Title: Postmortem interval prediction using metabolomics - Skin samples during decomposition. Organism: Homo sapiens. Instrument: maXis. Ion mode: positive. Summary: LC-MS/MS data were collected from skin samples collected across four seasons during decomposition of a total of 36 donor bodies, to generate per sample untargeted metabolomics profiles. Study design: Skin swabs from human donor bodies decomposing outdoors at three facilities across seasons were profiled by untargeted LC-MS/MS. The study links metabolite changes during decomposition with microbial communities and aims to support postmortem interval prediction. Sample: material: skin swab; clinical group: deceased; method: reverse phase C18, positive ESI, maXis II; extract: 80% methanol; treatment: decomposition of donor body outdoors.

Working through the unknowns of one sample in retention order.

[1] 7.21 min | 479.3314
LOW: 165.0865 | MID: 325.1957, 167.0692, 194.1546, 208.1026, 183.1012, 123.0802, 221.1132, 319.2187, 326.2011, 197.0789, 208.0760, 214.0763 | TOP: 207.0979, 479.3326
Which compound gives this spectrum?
Likely formula C26H48O6 ([M+Na]+, ion C26H48NaO6+). Confidence 0.80.
Fragment ions: m/z 479.3326 C26H48NaO6+ precursor | m/z 325.1957 C16H30NaO5+ | m/z 221.1132 C11H18NaO3+ | m/z 207.0979 C10H16NaO3+ | m/z 123.0802 C8H11O+

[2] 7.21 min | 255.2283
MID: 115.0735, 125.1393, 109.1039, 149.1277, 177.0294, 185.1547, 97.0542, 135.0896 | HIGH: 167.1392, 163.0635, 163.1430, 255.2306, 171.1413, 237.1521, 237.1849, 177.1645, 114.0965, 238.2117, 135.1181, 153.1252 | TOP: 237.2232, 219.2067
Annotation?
The ion is C16H31O2+. This scan alone may not settle the call. Much of the strong signal is not assigned to this ion.

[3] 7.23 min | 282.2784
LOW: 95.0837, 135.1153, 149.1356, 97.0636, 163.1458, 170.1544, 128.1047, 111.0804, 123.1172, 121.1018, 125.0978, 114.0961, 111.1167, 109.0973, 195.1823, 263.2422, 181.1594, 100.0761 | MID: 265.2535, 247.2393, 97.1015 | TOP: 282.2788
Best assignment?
Likely the lipid FA 18:1 amide (C18H35NO, [M+H]+). Confidence 0.89.
Fragment ions: m/z 282.2788 C18H36NO+ precursor | m/z 265.2535 C18H33O+ | m/z 181.1594 C12H21O+ | m/z 170.1544 C10H20NO+ | m/z 135.1153 C10H15+ | m/z 125.0978 C8H13O+ | m/z 123.1172 C9H15+ | m/z 121.1018 C9H13+ | m/z 111.1167 C8H15+ | m/z 111.0804 C7H11O+ | m/z 100.0761 C5H10NO+ | m/z 97.1015 C7H13+ | m/z 97.0636 C6H9O+

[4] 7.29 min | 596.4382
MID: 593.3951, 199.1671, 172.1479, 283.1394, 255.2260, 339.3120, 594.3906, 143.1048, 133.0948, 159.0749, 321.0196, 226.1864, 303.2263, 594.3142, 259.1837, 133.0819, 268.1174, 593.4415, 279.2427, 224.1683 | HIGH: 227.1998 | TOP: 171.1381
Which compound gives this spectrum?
Likely formula C30H58O10 ([M+NH4]+, ion C30H62NO10+). This scan alone may not settle the call. Confidence 0.89.
Fragment ions: m/z 283.1394 C11H23O8+ | m/z 268.1174 C13H18NO5+ | m/z 227.1998 C14H27O2+ | m/z 199.1671 C12H23O2+ | m/z 171.1381 C10H19O2+
Possible structures for C30H58O10 [M+NH4]+ (probability): CCCCCCCC(=O)OCCOCCOCCOCCOCCOCCOCCOC(=O)CCCCCCC 42% | CCCCCCCCCC(=O)OCCOCCOCCOCCOCCOCCOCCOC(=O)CCCCC 18% | CCCCCCCC(=O)OCCOCCOCCOCCOCCOCCOCCOC(=O)C(CC)CCCC 3% | something else 37%

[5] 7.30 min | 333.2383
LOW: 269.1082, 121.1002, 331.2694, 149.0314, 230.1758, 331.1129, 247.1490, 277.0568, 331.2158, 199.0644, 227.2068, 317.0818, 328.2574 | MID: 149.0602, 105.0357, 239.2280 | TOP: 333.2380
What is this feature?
The ion is C19H34NaO3+. This ion alone may not settle the call.

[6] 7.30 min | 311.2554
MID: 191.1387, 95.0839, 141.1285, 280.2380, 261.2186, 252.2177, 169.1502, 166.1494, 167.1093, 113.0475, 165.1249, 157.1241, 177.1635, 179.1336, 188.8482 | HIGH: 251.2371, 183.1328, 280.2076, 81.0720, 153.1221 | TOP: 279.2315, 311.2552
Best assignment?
Best ion formula, uncertain: C19H35O3+. This scan alone may not settle the call.

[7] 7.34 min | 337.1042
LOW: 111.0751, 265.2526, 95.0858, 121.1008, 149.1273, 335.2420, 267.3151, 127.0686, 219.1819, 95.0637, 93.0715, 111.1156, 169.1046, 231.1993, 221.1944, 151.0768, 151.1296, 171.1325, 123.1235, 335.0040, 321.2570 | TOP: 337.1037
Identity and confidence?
The ion is C18H18NaO5+. This ion alone may not settle the call.

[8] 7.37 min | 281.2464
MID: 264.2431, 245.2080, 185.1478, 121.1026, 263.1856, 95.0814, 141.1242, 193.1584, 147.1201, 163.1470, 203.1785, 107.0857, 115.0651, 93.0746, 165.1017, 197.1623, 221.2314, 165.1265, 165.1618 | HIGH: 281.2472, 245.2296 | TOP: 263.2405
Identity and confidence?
Best ion formula, uncertain: C18H33O2+. Much of the strong signal is not assigned to this ion.

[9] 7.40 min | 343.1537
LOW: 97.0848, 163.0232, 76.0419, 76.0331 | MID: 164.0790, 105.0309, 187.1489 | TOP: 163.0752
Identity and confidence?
Likely Di(propylene glycol) dibenzoate, CC(COCC(C)OC(=O)c1ccccc1)OC(=O)c1ccccc1 (C20H22O5, [M+H]+). This scan alone may not settle the call. Confidence 0.78.
Fragment ions: m/z 187.1489 C14H19+ | m/z 163.0752 C10H11O2+ (*CC(C)OC(=O)c1ccccc1)
Possible structures for C20H22O5 [M+H]+ (probability): Di(propylene glycol) dibenzoate, CC(COCC(C)OC(=O)c1ccccc1)OC(=O)c1ccccc1 78% | 3-(3-benzoyloxypropoxy)propyl benzoate, O=C(OCCCOCCCOC(=O)c1ccccc1)c1ccccc1 3% | something else 19%

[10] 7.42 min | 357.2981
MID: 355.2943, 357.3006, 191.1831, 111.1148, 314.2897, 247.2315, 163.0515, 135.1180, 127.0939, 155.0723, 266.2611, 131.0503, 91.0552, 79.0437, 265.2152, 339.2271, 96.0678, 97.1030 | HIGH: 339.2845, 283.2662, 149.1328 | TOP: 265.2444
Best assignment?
Best ion formula, uncertain: C21H41O4+. Much of the strong signal is not assigned to this ion.

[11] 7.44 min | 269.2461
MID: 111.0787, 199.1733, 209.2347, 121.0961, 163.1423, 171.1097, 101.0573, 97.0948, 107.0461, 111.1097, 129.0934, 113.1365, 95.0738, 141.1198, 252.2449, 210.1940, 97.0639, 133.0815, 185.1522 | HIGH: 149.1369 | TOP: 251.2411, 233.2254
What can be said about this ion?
The ion is C17H33O2+. Much of the strong signal is not assigned to this ion.

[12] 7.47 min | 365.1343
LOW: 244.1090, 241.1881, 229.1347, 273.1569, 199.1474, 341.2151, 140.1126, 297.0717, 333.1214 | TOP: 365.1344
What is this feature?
Best ion formula, uncertain: C20H22NaO5+. This ion alone may not settle the call.

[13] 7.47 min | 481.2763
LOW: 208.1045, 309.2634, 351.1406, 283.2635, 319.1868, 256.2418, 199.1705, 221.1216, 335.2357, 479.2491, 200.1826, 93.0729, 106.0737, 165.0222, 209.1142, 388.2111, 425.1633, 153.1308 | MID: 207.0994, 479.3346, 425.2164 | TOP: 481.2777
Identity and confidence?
Best ion formula, uncertain: C24H42NaO8+. This ion alone may not settle the call. Confidence 0.77.
Fragment ions: m/z 481.2777 C24H42NaO8+ precursor | m/z 425.2164 C20H34NaO8+ | m/z 351.1406 C16H24NaO7+ | m/z 319.1868 C17H28NaO4+ | m/z 283.2635 C18H35O2+ | m/z 209.1142 C10H18NaO3+ | m/z 199.1705 C12H23O2+

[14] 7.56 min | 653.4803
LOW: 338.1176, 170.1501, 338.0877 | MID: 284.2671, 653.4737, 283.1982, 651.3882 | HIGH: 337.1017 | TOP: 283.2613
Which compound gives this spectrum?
Tentatively CCCCCCCCCCCCCCCC(=O)OCCOCCOCCOCCOCCOCCOCCOCCOCCO or a related isomer (C34H68O11, [M+H]+). This scan alone may not settle the call. Confidence 0.58.
Fragment ions: m/z 283.2613 C18H35O2+
Possible structures for C34H68O11 [M+H]+ (probability): CCCCCCCCCCCCCCCC(=O)OCCOCCOCCOCCOCCOCCOCCOCCOCCO 58% | something else 42%

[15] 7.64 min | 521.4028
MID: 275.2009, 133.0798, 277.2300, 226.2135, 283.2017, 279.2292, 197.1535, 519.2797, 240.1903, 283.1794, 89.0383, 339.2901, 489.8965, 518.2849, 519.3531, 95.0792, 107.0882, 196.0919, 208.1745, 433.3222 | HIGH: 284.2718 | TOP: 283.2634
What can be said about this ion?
Best ion formula, uncertain: C28H57O8+. Confidence 0.57.
Fragment ions: m/z 283.2634 C18H35O2+ | m/z 279.2292 C18H31O2+ | m/z 275.2009 C18H27O2+ | m/z 197.1535 C12H21O2+ | m/z 89.0383 C7H5+
Possible structures for C28H56O8 [M+H]+ (probability): CCCCCCCCCCCCCCCC(=O)OCCOCCOCCOCCOCCOCCO 31% | something else 69%
